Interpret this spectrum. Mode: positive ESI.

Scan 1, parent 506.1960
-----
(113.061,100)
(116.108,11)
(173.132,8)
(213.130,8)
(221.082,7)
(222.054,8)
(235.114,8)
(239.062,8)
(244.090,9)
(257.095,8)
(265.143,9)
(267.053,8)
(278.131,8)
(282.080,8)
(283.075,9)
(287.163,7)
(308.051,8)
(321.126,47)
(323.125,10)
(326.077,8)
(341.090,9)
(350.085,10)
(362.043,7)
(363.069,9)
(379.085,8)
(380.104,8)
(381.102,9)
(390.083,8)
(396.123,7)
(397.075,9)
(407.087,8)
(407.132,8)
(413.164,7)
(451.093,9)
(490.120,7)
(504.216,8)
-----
By mass alone: 173.132 C13H17+, 116.108 C6H14NO+. No confident formula. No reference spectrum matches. Eluted at 188 s.

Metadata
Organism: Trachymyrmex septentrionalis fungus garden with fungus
MS platform: maXis
Sample: strain: JKS1884; method: C18 reverse phase, ESI positive, maXis Q-TOF; material: fungus garden; extract: dichloromethane-methanol 2:1
Study: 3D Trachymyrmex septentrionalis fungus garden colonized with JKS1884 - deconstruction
